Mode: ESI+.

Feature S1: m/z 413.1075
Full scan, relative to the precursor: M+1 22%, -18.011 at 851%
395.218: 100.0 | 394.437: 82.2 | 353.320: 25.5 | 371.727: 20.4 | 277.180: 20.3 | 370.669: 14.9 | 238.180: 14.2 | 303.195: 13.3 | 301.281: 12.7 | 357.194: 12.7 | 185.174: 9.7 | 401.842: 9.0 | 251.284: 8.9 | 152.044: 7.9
Tentative composition C18H21O11+. Another ion of the same compound would help confirm this. Some main peaks are unassigned, so the spectrum may be mixed. RT = 55.8 min Energy setting: 35.

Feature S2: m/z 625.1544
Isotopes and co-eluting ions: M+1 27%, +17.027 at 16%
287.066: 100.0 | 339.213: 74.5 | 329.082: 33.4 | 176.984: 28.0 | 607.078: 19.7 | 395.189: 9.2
Tentative composition C31H29O14+. This scan alone may not settle the call. Some main peaks are unassigned, so the spectrum may be mixed. RT = 54.7 min Energy setting: 35.

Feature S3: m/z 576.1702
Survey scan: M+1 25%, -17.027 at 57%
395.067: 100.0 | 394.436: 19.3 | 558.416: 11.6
Ranked ion formulas (unconfirmed): C25H31NNaO13+, score 0.13. RT = 57.3 min Energy setting: 35.

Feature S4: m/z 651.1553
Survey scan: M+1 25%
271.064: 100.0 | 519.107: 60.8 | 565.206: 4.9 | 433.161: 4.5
The ion is C29H31O17+. This scan alone may not settle the call. RT = 56.0 min Energy setting: 35.

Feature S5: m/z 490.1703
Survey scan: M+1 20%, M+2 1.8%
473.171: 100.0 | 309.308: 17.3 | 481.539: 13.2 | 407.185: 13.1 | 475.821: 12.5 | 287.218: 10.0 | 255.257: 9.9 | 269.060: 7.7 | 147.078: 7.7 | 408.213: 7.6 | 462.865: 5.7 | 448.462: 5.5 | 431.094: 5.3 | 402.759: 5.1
Tentative composition C24H28NO10+. This scan alone may not settle the call. RT = 55.0 min Energy setting: 35.

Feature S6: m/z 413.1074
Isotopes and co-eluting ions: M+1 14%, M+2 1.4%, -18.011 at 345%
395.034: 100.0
The ion is C18H21O11+. Another ion of the same compound would help confirm this. Some main peaks are unassigned, so the spectrum may be mixed. RT = 56.8 min Energy setting: 35.

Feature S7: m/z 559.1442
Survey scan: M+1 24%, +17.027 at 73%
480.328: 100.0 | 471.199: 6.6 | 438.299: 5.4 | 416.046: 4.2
Tentative composition C27H27O13+. This scan alone may not settle the call. Some main peaks are unassigned, so the spectrum may be mixed. RT = 57.1 min Energy setting: 35.

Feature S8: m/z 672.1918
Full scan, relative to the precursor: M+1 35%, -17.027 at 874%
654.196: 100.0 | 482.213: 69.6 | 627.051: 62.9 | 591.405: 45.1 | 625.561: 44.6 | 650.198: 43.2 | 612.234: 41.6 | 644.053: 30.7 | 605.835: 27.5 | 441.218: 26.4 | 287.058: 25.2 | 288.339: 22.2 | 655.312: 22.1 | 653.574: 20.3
Tentative composition C32H34NO15+. Another ion of the same compound would help confirm this. Some main peaks are unassigned, so the spectrum may be mixed. RT = 54.2 min Energy setting: 35.

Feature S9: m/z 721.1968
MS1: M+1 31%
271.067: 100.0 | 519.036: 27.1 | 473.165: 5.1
Ranked ion formulas (unconfirmed): C27H38N4O17P+, score 0.15. RT = 57.3 min Energy setting: 35.

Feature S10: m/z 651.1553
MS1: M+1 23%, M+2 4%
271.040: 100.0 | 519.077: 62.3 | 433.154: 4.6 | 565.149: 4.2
The ion is C29H31O17+. This scan alone may not settle the call. RT = 54.2 min Energy setting: 35.

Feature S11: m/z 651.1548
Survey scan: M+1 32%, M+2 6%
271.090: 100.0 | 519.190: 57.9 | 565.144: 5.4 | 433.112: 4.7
The ion is C29H31O17+. This scan alone may not settle the call. Some main peaks are unassigned, so the spectrum may be mixed. RT = 59.3 min Energy setting: 35.

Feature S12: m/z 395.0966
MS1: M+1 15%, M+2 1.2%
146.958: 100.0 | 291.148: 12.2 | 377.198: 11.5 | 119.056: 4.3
The ion is C18H19O10+. This scan alone may not settle the call. Some main peaks are unassigned, so the spectrum may be mixed. RT = 57.4 min Energy setting: 35.

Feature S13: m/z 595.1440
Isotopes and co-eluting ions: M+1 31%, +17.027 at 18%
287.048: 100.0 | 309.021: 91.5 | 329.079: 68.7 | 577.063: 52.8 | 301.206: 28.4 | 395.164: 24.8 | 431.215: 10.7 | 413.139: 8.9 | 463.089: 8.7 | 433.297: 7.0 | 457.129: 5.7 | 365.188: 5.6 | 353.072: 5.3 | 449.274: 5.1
Tentative composition C30H27O13+. RT = 54.4 min Energy setting: 35.

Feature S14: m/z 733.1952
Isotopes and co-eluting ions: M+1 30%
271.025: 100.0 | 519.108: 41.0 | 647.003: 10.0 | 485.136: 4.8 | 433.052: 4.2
Ranked ion formulas (unconfirmed): C30H41N2O15S2+, score 0.08. RT = 57.8 min Energy setting: 35.

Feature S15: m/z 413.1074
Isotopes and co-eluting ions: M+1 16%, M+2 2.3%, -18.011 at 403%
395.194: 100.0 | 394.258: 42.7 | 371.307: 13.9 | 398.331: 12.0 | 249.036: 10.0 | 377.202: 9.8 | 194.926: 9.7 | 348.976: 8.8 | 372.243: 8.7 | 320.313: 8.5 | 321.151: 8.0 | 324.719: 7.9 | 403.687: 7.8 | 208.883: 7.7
Tentative composition C18H21O11+. Another ion of the same compound would help confirm this. Some main peaks are unassigned, so the spectrum may be mixed. RT = 57.4 min Energy setting: 35.

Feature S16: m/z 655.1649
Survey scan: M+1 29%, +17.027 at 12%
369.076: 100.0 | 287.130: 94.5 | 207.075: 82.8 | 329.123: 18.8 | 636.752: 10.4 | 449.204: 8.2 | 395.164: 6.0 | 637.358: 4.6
Tentative composition C32H31O15+. This scan alone may not settle the call. RT = 54.1 min Energy setting: 35.

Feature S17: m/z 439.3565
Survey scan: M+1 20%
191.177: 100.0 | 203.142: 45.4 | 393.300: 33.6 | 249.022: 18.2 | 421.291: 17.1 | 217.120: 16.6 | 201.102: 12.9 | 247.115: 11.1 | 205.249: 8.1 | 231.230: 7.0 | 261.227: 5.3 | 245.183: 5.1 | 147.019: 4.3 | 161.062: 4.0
Tentative composition C30H47O2+. This scan alone may not settle the call. Some main peaks are unassigned, so the spectrum may be mixed. RT = 58.1 min Energy setting: 35.

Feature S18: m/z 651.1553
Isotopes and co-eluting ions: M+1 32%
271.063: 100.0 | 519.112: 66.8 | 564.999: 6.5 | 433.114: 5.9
The ion is C29H31O17+. This scan alone may not settle the call. Some main peaks are unassigned, so the spectrum may be mixed. RT = 54.9 min Energy setting: 35.

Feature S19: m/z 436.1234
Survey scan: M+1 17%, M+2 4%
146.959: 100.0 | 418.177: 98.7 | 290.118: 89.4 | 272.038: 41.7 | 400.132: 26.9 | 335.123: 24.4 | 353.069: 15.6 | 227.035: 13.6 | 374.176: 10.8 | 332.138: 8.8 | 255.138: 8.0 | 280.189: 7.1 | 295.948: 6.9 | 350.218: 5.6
The ion is C20H22NO10+. Another ion of the same compound would help confirm this. Some main peaks are unassigned, so the spectrum may be mixed. RT = 57.1 min Energy setting: 35.

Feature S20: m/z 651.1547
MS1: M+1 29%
271.061: 100.0 = C15H11O5+ | 519.164: 58.7 | 565.007: 5.8 | 433.133: 5.3 = C18H25O12+
The ion is C29H31O17+. This scan alone may not settle the call. RT = 58.1 min Energy setting: 35.

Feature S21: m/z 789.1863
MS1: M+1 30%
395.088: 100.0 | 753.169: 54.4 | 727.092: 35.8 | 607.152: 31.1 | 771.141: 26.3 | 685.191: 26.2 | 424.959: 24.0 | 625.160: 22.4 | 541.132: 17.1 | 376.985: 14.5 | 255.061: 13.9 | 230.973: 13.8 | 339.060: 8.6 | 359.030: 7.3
Tentative composition C36H37O20+. This scan alone may not settle the call. RT = 56.8 min Energy setting: 35.

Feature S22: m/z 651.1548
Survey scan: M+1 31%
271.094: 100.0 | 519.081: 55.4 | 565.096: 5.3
The ion is C29H31O17+. This scan alone may not settle the call. RT = 57.5 min Energy setting: 35.

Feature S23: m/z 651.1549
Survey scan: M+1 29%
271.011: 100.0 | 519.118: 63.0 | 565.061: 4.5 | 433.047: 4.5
The ion is C29H31O17+. This scan alone may not settle the call. RT = 55.5 min Energy setting: 35.

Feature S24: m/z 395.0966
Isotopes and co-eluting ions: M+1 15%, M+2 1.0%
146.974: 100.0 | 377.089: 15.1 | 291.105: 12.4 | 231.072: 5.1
The ion is C18H19O10+. This scan alone may not settle the call. Some main peaks are unassigned, so the spectrum may be mixed. RT = 56.2 min Energy setting: 35.

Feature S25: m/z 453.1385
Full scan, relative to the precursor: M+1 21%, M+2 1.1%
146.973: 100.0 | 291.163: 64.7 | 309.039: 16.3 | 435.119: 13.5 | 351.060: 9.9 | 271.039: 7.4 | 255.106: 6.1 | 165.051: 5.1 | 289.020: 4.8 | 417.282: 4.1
The ion is C21H25O11+. This scan alone may not settle the call. Some main peaks are unassigned, so the spectrum may be mixed. RT = 56.3 min Energy setting: 35.

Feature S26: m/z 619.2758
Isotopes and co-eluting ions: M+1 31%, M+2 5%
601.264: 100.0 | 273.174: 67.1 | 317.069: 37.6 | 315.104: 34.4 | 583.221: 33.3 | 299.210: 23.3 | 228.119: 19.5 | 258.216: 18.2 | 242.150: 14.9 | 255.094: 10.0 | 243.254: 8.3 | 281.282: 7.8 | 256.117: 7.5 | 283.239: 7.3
Ranked ion formulas (unconfirmed): C31H38F3N4O6+, score 0.85. If right, neutral C31H37F3N4O6, [M+H]+. Under C31H38F3N4O6+: fragments: 601.264 C31H36F3N4O5+, 299.210 C11H28FN4O4+, 283.239 C16H31N2O2+, 273.174 C9H23F2N4O3+, 256.117 C12H18NO5+, 243.254 C13H31N4+, 242.150 C11H20N3O3+. RT = 55.1 min Energy setting: 35.

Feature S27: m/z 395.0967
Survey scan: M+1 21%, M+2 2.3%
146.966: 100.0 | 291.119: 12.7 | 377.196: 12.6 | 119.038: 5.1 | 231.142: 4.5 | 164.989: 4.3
The ion is C18H19O10+. This scan alone may not settle the call. Some main peaks are unassigned, so the spectrum may be mixed. RT = 57.9 min Energy setting: 35.

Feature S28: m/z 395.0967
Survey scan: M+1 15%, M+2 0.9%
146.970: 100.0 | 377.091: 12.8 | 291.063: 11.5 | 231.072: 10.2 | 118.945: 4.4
The ion is C18H19O10+. This scan alone may not settle the call. Some main peaks are unassigned, so the spectrum may be mixed. RT = 56.8 min Energy setting: 35.

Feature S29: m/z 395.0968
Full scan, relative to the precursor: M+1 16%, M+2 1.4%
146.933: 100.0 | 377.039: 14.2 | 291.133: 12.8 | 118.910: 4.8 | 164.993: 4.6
The ion is C18H19O10+. This scan alone may not settle the call. Some main peaks are unassigned, so the spectrum may be mixed. RT = 55.6 min Energy setting: 35.

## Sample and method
Listed for the study as a whole: Petroselinum crispum, blank sample
MS platform: LTQ-FT (Thermo Fisher Scientific)
Run details: cultivar: Paramount; organism: Petroselinum crispum; treatment: greenhouse grown, 34S labeled
Study: LC-MS analysis of parsley
